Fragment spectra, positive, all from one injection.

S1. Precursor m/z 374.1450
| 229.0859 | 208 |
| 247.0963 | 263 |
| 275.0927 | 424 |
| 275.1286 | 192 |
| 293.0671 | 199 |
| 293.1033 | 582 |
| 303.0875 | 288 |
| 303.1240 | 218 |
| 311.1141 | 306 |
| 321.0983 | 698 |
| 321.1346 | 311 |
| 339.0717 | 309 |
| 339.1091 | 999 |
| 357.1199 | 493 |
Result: Likely formula C16H20O9 ([M+NH4]+, ion C16H24NO9+). Retention 131 s.

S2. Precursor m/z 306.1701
| 95.0492 | 19 | C6H7O+
| 96.0807 | 40 | C6H10N+
| 126.0550 | 21 | C6H8NO2+ (C11H16O2 lost)
| 179.0701 | 20 | C10H11O3+ (C7H13NO lost)
| 225.0766 | 27 |
| 243.0864 | 20 |
| 253.1073 | 31 |
| 271.0831 | 32 |
| 271.1160 | 25 |
| 274.1484 | 40 |
| 288.1277 | 37 |
| 288.1665 | 31 |
| 289.1213 | 24 |
| 306.1708 | 999 | C17H24NO4+ (precursor)
Result: Likely formula C17H23NO4 ([M+H]+, ion C17H24NO4+). Retention 139 s.
Candidates for C17H23NO4 [M+H]+, with the chance of each: COC1CC=C2CCN3CCCC4(O)COC(=O)C=C4C23C1, p=0.18; not listed, p=0.82

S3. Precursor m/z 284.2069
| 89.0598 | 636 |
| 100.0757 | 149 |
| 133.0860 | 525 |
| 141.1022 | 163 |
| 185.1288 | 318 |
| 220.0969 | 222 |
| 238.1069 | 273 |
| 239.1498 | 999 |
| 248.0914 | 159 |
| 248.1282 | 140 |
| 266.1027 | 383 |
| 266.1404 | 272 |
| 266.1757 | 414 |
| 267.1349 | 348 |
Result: Likely formula C12H26O6 ([M+NH4]+, ion C12H30NO6+). Retention 152 s.

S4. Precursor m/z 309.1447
| 87.0441 | 60 | C4H7O2+
| 111.0440 | 60 | C6H7O2+ (C9H14N2O3 lost)
| 126.0552 | 65 | C6H8NO2+ (C9H13NO3 lost)
| 140.0707 | 57 | C7H10NO2+ (C8H11NO3 lost)
| 245.0951 | 53 |
| 246.0759 | 55 | C13H12NO4+ (C2H9NO lost)
| 263.1051 | 82 |
| 274.0713 | 54 |
| 291.0979 | 308 |
| 291.1338 | 242 | C15H19N2O4+ (H2O lost)
| 292.0823 | 93 |
| 292.1206 | 56 |
| 292.1334 | 52 |
| 309.1458 | 999 | C15H21N2O5+ (precursor)
Result: The ion is C15H21N2O5+. This scan alone may not settle the call. Retention 99 s.

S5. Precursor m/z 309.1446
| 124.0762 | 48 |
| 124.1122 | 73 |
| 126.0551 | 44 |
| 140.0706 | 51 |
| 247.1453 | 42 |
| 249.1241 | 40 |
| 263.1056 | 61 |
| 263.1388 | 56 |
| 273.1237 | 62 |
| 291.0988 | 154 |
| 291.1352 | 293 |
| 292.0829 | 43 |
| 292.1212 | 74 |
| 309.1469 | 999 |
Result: Mass differences fit H2O to 291.1352, 2 H2O to 273.1237, CH2O2 to 263.1388, C2H4O2 to 249.1241. Small ions: 140.0706 C7H10NO2+, 126.0551 C6H8NO2+, 124.1122 C8H14N+, 124.0762 C7H10NO+. Formula: undetermined. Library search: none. Retention 121 s.

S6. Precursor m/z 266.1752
| 127.0390 | 67 | C6H7O3+ (C9H17N lost)
| 139.0392 | 16 | C7H7O3+ (C8H17N lost)
| 164.1435 | 46 | C11H18N+ (C4H6O3 lost)
| 176.1068 | 20 | C11H14NO+ (C4H10O2 lost)
| 181.0498 | 16 |
| 199.0599 | 22 |
| 204.1022 | 30 | C12H14NO2+ (C3H10O lost)
| 206.1177 | 35 | C12H16NO2+ (C3H8O lost)
| 220.1327 | 17 | C13H18NO2+ (C2H6O lost)
| 222.1124 | 23 | C12H16NO3+ (C3H8 lost)
| 248.0927 | 46 |
| 248.1296 | 90 |
| 249.1254 | 20 |
| 266.1763 | 999 | C15H24NO3+ (precursor)
Result: Best ion formula, uncertain: C15H24NO3+. Retention 133 s.

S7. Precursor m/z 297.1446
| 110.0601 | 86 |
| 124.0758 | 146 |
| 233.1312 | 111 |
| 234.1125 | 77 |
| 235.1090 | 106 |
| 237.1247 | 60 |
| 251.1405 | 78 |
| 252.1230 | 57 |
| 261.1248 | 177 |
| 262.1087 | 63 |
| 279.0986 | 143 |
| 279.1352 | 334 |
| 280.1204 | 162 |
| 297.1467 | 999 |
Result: Mass differences fit H2O to 279.1352, H2O + NH3 to 262.1087, CH3NO to 252.1230, C2H4O2 to 237.1247. Small ions: 124.0758 C7H10NO+, 110.0601 C6H8NO+. Formula: undetermined. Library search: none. Retention 149 s.

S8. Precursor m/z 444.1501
| 97.0285 | 398 | C5H5O2+
| 111.0444 | 330 | C6H7O2+
| 127.0391 | 649 | C6H7O3+
| 159.0655 | 366 | C7H11O4+
| 169.0498 | 391 | C8H9O4+
| 219.0853 | 344 |
| 317.1019 | 328 | C17H17O6+ (C2H9NO5 lost)
| 345.0970 | 588 | C18H17O7+ (CH9NO4 lost)
| 363.1081 | 652 | C18H19O8+ (CH7NO3 lost)
| 373.0893 | 369 |
| 381.1193 | 448 | C18H21O9+ (CH5NO2 lost)
| 391.1014 | 839 |
| 409.1151 | 999 |
| 427.1289 | 479 |
Result: Likely formula C19H22O11 ([M+NH4]+, ion C19H26NO11+). Retention 109 s.

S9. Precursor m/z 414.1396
| 85.0284 | 343 | C4H5O2+
| 87.0443 | 472 | C4H7O2+
| 99.0442 | 401 | C5H7O2+
| 111.0442 | 434 | C6H7O2+
| 127.0392 | 402 | C6H7O3+
| 155.0338 | 247 | C7H7O4+
| 169.0497 | 409 | C8H9O4+
| 315.0862 | 324 | C17H15O6+ (CH9NO4 lost)
| 333.0979 | 509 | C17H17O7+ (CH7NO3 lost)
| 343.1187 | 332 |
| 351.1079 | 372 | C17H19O8+ (CH5NO2 lost)
| 361.0906 | 500 |
| 379.1016 | 999 |
| 397.1143 | 608 | C18H21O10+ (NH3 lost)
Result: Likely formula C18H20O10 ([M+NH4]+, ion C18H24NO10+). Retention 94 s.

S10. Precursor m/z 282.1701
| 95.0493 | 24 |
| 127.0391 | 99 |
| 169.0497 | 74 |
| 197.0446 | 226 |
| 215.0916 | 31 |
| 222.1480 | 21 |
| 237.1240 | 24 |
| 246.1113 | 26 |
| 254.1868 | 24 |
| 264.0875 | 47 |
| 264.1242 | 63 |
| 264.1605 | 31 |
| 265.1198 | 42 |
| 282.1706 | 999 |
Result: Likely formula C15H23NO4 ([M+H]+, ion C15H24NO4+). Retention 137 s.

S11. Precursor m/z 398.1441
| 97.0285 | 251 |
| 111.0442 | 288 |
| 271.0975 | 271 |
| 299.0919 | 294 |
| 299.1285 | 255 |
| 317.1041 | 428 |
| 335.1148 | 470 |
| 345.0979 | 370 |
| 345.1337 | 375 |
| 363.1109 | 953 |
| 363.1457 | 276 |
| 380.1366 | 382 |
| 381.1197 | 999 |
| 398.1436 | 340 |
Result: The ion is C18H24NO9+. Retention 145 s.

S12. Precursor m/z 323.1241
| 83.0492 | 69 | C5H7O+
| 85.0286 | 170 | C4H5O2+
| 87.0442 | 116 | C4H7O2+
| 99.0443 | 97 | C5H7O2+
| 111.0442 | 105 | C6H7O2+
| 127.0393 | 90 | C6H7O3+ (C9H12N2O3 lost)
| 261.1245 | 74 | C14H17N2O3+ (CH2O3 lost)
| 277.1185 | 150 | C14H17N2O4+ (CH2O2 lost)
| 291.0982 | 113 | C14H15N2O5+ (CH4O lost)
| 305.1135 | 365 | C15H17N2O5+ (H2O lost)
| 305.1495 | 161 |
| 306.0987 | 120 |
| 306.1392 | 72 |
| 323.1244 | 999 | C15H19N2O6+ (precursor)
Result: Likely formula C15H18N2O6 ([M+H]+, ion C15H19N2O6+). Retention 98 s.

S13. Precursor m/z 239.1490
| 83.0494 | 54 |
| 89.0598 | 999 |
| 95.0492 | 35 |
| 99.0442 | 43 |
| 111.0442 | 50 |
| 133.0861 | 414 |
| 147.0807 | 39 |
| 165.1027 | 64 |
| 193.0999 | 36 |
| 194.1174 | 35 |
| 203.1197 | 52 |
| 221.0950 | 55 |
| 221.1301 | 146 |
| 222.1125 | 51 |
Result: Formula candidates: C10H23O6+ 0.57. The first would be C10H22O6 as [M+H]+. If C10H23O6+: peaks explained: 133.0861 C6H13O3+, 111.0442 C6H7O2+, 99.0442 C5H7O2+, 89.0598 C4H9O2+, 83.0494 C5H7O+. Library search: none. Retention 131 s.

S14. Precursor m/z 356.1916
| 83.0494 | 371 | C5H7O+
| 85.0286 | 999 | C4H5O2+
| 87.0442 | 458 | C4H7O2+
| 99.0442 | 550 | C5H7O2+
| 101.0599 | 293 | C5H9O2+
| 111.0442 | 527 | C6H7O2+
| 127.0391 | 535 | C6H7O3+
| 129.0549 | 333 | C6H9O3+
| 161.0809 | 256 | C7H13O4+ (C7H17NO5 lost)
| 169.0497 | 364 | C8H9O4+ (C6H21NO5 lost)
| 179.0342 | 334 | C9H7O4+ (C5H23NO5 lost)
| 321.1024 | 436 |
| 338.1231 | 359 |
| 339.1123 | 618 |
Result: Likely formula C14H26O9 ([M+NH4]+, ion C14H30NO9+). Retention 110 s.

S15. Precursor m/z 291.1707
| 202.1229 | 37 |
| 245.1277 | 23 |
| 255.1493 | 27 |
| 273.0874 | 21 |
| 273.1248 | 54 |
| 273.1600 | 999 | C16H21N2O2+ (H2O lost)
| 291.1714 | 733 | C16H23N2O3+ (precursor)
Result: Tentatively Procaterol, CCC(NC(C)C)C(O)c1ccc(O)c2nc(O)ccc12 or a related isomer (C16H22N2O3, [M+H]+). Retention 122 s.
Candidates for C16H22N2O3 [M+H]+, with the chance of each: Procaterol, CCC(NC(C)C)C(O)c1ccc(O)c2nc(O)ccc12, p=0.38; CC1CC23NC4CCN2C(=O)CCC32C(CC(=O)C42)C1O (in silico), p=0.03; not listed, p=0.59

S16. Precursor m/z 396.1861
| 98.0601 | 208 | C5H8NO+
| 111.0443 | 158 | C6H7O2+
| 126.0551 | 628 | C6H8NO2+
| 138.0551 | 999 | C7H8NO2+
| 141.0547 | 169 | C7H9O3+
| 144.0658 | 617 | C6H10NO3+
| 168.0658 | 386 | C8H10NO3+
| 186.0762 | 639 | C8H12NO4+
| 204.0866 | 179 | C8H14NO5+ (C8H16O5 lost)
| 218.1023 | 725 | C9H16NO5+ (C7H14O5 lost)
| 236.1131 | 234 | C9H18NO6+ (C7H12O4 lost)
| 378.1180 | 249 |
| 379.1109 | 171 |
| 379.1544 | 209 |
Result: Tentatively COC1OC(C)C(OC2OC(CO)C(O)C(OC)C2NC(C)=O)C(O)C1O or a related isomer (C16H29NO10, [M+H]+). Likely class: Organooxygen compounds. Retention 130 s.

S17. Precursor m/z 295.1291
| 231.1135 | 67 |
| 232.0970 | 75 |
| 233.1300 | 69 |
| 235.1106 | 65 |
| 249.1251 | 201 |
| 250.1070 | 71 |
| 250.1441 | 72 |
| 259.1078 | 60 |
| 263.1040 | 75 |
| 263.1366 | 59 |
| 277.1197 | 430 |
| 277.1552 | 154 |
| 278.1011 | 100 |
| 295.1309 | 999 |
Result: Mass differences fit H2O to 277.1197, CH4O to 263.1040, CH3NO to 250.1070, CH2O2 + H2O to 231.1135. Formula: undetermined. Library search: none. Retention 155 s.

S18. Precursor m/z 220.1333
| 83.0494 | 16 | C5H7O+ (C8H11NO lost)
| 84.0446 | 16 | C4H6NO+ (C9H12O lost)
| 110.0602 | 23 | C6H8NO+ (C7H10O lost)
| 111.0442 | 43 | C6H7O2+ (C7H11N lost)
| 112.0758 | 14 | C6H10NO+ (C7H8O lost)
| 126.0551 | 22 | C6H8NO2+ (C7H10 lost)
| 128.0707 | 40 | C6H10NO2+ (C7H8 lost)
| 170.0814 | 45 |
| 174.0911 | 30 | C11H12NO+ (C2H6O lost)
| 174.1273 | 18 | C12H16N+ (CH2O2 lost)
| 188.0916 | 37 |
| 202.0860 | 45 |
| 202.1229 | 60 | C13H16NO+ (H2O lost)
| 220.1334 | 999 | C13H18NO2+ (precursor)
Result: Likely formula C13H17NO2 ([M+H]+, ion C13H18NO2+). Retention 123 s.

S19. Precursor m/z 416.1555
| 97.0285 | 435 | C5H5O2+
| 99.0442 | 533 | C5H7O2+
| 111.0442 | 457 | C6H7O2+
| 127.0392 | 798 | C6H7O3+
| 141.0547 | 476 | C7H9O3+
| 155.0341 | 523 | C7H7O4+
| 159.0655 | 480 | C7H11O4+
| 317.1026 | 519 | C17H17O6+ (CH9NO4 lost)
| 335.1133 | 667 | C17H19O7+ (CH7NO3 lost)
| 345.0971 | 476 | C18H17O7+ (H9NO3 lost)
| 363.1082 | 780 | C18H19O8+ (2 H2O + NH3 lost)
| 381.0807 | 412 |
| 381.1195 | 999 |
| 399.1327 | 452 |
Result: Likely formula C18H22O10 ([M+NH4]+, ion C18H26NO10+). Retention 137 s.

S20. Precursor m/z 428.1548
| 99.0441 | 243 | C5H7O2+
| 111.0442 | 227 | C6H7O2+
| 127.0390 | 349 | C6H7O3+
| 155.0343 | 234 | C7H7O4+
| 169.0500 | 244 | C8H9O4+
| 197.0443 | 236 | C9H9O5+
| 301.1075 | 251 | C17H17O5+ (C2H9NO5 lost)
| 329.1028 | 424 | C18H17O6+ (CH9NO4 lost)
| 347.1136 | 577 | C18H19O7+ (CH7NO3 lost)
| 357.0968 | 265 | C19H17O7+ (H9NO3 lost)
| 365.1255 | 312 |
| 375.1071 | 660 | C19H19O8+ (2 H2O + NH3 lost)
| 393.1205 | 999 |
| 411.1329 | 564 |
Result: Likely formula C19H22O10 ([M+NH4]+, ion C19H26NO10+). This scan alone may not settle the call. Retention 143 s.

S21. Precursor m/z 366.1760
| 83.0494 | 212 | C5H7O+
| 86.0602 | 221 | C4H8NO+
| 88.0759 | 243 | C4H10NO+
| 98.0601 | 222 | C5H8NO+
| 110.0603 | 243 | C6H8NO+
| 111.0443 | 316 | C6H7O2+
| 128.0707 | 337 | C6H10NO2+
| 170.0813 | 328 | C8H12NO3+ (C7H16O6 lost)
| 174.1126 | 470 | C8H16NO3+ (C7H12O6 lost)
| 188.0920 | 434 | C8H14NO4+ (C7H14O5 lost)
| 207.0652 | 299 |
| 316.1396 | 999 | C14H22NO7+ (CH6O2 lost)
| 348.1550 | 239 |
| 349.1365 | 342 |
Result: Likely formula C15H27NO9 ([M+H]+, ion C15H28NO9+). Retention 154 s.

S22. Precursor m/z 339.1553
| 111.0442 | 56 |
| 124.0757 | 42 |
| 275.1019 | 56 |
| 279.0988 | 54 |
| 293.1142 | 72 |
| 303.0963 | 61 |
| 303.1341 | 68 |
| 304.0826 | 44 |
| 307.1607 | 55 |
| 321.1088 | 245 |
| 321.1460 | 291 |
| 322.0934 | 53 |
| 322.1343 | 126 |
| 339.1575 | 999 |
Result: Mass differences fit H2O to 321.1460, 2 H2O to 303.1341, C2H6O to 293.1142. Small ions: 124.0757 C7H10NO+, 111.0442 C6H7O2+. Formula: undetermined. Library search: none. Retention 124 s.

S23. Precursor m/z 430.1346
| 127.0392 | 471 | C6H7O3+
| 155.0340 | 402 | C7H7O4+
| 159.0654 | 367 | C7H11O4+
| 169.0496 | 406 | C8H9O4+
| 331.0810 | 437 | C17H15O7+ (CH9NO4 lost)
| 331.1187 | 422 |
| 349.0923 | 551 | C17H17O8+ (CH7NO3 lost)
| 359.1133 | 365 |
| 367.1000 | 379 |
| 377.0820 | 509 |
| 377.1298 | 500 |
| 395.0927 | 999 |
| 395.1369 | 349 |
| 413.1012 | 400 |
Result: Likely formula C18H20O11 ([M+NH4]+, ion C18H24NO11+). Retention 112 s.

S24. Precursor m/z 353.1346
| 99.0440 | 88 | C5H7O2+
| 275.1030 | 96 | C14H15N2O4+ (C2H6O3 lost)
| 289.1158 | 122 | C12H19NO7+•
| 290.0974 | 98 |
| 291.1332 | 98 |
| 307.1280 | 187 |
| 317.1104 | 173 |
| 318.0992 | 109 |
| 335.0859 | 110 |
| 335.1237 | 581 | C16H19N2O6+ (H2O lost)
| 335.1607 | 183 |
| 336.1068 | 215 |
| 336.1559 | 117 |
| 353.1347 | 999 | C16H21N2O7+ (precursor)
Result: The ion is C16H21N2O7+. This scan alone may not settle the call. Retention 118 s.

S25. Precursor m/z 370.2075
| 85.0287 | 662 | C4H5O2+
| 87.0441 | 449 | C4H7O2+
| 97.0285 | 547 | C5H5O2+
| 99.0441 | 821 | C5H7O2+
| 111.0441 | 679 | C6H7O2+
| 127.0396 | 639 | C6H7O3+
| 139.0390 | 525 | C7H7O3+
| 289.1085 | 421 |
| 317.1027 | 505 |
| 335.0786 | 435 |
| 335.1173 | 918 |
| 352.1050 | 814 |
| 353.0862 | 616 |
| 353.1314 | 999 |
Result: Best ion formula, uncertain: C15H32NO9+. Another ion of the same compound would help confirm this. Retention 103 s.

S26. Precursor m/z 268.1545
| 99.0442 | 30 | C5H7O2+ (C9H15NO2 lost)
| 111.0441 | 27 | C6H7O2+ (C8H15NO2 lost)
| 127.0392 | 36 | C6H7O3+ (C8H15NO lost)
| 141.0548 | 144 | C7H9O3+ (C7H13NO lost)
| 169.0499 | 29 | C8H9O4+ (C6H13N lost)
| 183.0650 | 38 | C9H11O4+ (C5H11N lost)
| 201.0759 | 50 |
| 204.1021 | 36 | C12H14NO2+ (C2H8O2 lost)
| 224.1181 | 28 |
| 232.0968 | 38 |
| 250.0704 | 30 |
| 250.1073 | 186 |
| 250.1446 | 34 | C14H20NO3+ (H2O lost)
| 268.1552 | 999 | C14H22NO4+ (precursor)
Result: Likely formula C14H21NO4 ([M+H]+, ion C14H22NO4+). Retention 111 s.

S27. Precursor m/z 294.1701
| 83.0493 | 20 | C5H7O+
| 110.0600 | 19 | C6H8NO+ (C10H16O3 lost)
| 111.0444 | 24 | C6H7O2+ (C10H17NO2 lost)
| 126.0548 | 22 | C6H8NO2+ (C10H16O2 lost)
| 141.0547 | 20 | C7H9O3+ (C9H15NO lost)
| 230.1181 | 20 | C14H16NO2+ (C2H8O2 lost)
| 234.1491 | 24 | C14H20NO2+ (C2H4O2 lost)
| 248.1479 | 35 |
| 249.1253 | 19 |
| 262.1291 | 21 |
| 276.0881 | 21 |
| 276.1249 | 68 |
| 277.1194 | 38 |
| 294.1709 | 999 | C16H24NO4+ (precursor)
Result: Best ion formula, uncertain: C16H24NO4+. Retention 112 s.

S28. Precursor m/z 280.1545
| 111.0442 | 18 | C6H7O2+ (C9H15NO2 lost)
| 134.0964 | 16 | C9H12N+ (C6H10O4 lost)
| 139.0391 | 17 | C7H7O3+ (C8H15NO lost)
| 153.0548 | 14 | C8H9O3+ (C7H13NO lost)
| 178.0865 | 14 | C10H12NO2+ (C5H10O2 lost)
| 192.1025 | 14 | C11H14NO2+ (C4H8O2 lost)
| 220.0977 | 16 | C12H14NO3+ (C3H8O lost)
| 234.1116 | 25 |
| 234.1498 | 25 | C14H20NO2+ (CH2O2 lost)
| 248.0915 | 17 |
| 262.1082 | 62 |
| 262.1454 | 45 |
| 263.1033 | 18 |
| 280.1553 | 999 | C15H22NO4+ (precursor)
Result: Best ion formula, uncertain: C15H22NO4+. Retention 101 s.

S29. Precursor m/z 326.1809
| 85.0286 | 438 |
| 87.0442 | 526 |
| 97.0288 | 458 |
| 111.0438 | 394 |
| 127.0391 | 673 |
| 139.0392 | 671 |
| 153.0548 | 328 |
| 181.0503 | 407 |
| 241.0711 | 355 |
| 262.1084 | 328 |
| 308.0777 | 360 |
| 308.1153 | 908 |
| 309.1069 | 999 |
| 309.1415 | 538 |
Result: Best ion formula, uncertain: C13H28NO8+. This spectrum alone may not be enough to confirm it. Retention 97 s.

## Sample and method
Source given for the study: environmental samples
Instrument: Q Exactive
Study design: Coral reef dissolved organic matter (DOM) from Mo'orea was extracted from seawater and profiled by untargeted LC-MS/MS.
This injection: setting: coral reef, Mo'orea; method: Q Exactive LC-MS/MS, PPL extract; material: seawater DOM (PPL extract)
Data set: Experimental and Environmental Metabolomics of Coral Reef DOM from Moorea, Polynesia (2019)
